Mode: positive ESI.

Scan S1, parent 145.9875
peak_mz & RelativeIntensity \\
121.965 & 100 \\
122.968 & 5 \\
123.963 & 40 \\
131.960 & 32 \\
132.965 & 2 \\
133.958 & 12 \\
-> Reads as inorganic or metal-containing ion. tR 10.5 min.

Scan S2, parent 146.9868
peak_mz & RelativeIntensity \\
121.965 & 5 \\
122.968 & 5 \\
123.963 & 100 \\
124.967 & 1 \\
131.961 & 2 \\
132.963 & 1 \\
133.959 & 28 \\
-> Reads as inorganic or metal-containing ion. tR 10.4 min.

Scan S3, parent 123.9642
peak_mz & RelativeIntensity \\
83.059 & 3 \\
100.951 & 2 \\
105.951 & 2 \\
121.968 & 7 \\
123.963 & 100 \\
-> Reads as inorganic or metal-containing ion. tR 10.3 min.

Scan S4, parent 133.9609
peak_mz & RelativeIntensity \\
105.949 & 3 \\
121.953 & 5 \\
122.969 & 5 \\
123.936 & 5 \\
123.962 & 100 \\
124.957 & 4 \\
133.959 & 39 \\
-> Reads as inorganic or metal-containing ion. tR 10.5 min.

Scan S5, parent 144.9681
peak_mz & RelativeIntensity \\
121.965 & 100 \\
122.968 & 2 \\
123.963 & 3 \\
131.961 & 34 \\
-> Reads as inorganic or metal-containing ion. tR 10.4 min.

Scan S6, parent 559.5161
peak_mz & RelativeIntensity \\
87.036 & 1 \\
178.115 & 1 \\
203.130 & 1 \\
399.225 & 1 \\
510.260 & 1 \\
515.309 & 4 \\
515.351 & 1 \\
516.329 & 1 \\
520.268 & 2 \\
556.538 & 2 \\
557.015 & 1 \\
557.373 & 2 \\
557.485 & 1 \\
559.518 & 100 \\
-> Ion formula probably C34H68N2NaO2+. This ion alone may not settle the call. tR 10.5 min.

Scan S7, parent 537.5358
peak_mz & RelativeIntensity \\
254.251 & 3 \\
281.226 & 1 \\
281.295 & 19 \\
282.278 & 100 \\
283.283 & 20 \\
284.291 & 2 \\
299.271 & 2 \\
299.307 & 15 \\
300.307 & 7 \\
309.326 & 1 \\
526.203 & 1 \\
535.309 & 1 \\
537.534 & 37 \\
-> Tentatively N-[2-(hexadecanoylamino)ethyl]hexadecanamide, CCCCCCCCCCCCCCCC(=O)NCCNC(=O)CCCCCCCCCCCCCCC or a related isomer (C34H68N2O2, [M+H]+). Likely class: Fatty Acyls. tR 10.5 min.
Chance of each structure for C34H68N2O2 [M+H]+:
- N-[2-(hexadecanoylamino)ethyl]hexadecanamide, CCCCCCCCCCCCCCCC(=O)NCCNC(=O)CCCCCCCCCCCCCCC, p=0.68
- none of these, p=0.32
Assigned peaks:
- m/z 537.534 precursor
- m/z 299.307 C18H39N2O+
- m/z 282.278 C18H36NO+
- m/z 281.295 C18H37N2+

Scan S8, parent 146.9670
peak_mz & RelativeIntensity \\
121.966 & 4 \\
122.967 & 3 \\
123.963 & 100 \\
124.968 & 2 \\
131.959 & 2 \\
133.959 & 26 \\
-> Reads as inorganic or metal-containing ion. tR 10.4 min.

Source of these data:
Organism: Homo sapiens
Instrument: maXis
Study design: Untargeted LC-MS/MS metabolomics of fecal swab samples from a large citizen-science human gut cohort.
Clinical group: healthy
Material: feces
Extract: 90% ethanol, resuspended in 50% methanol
Study: AmericanGut3K dataset
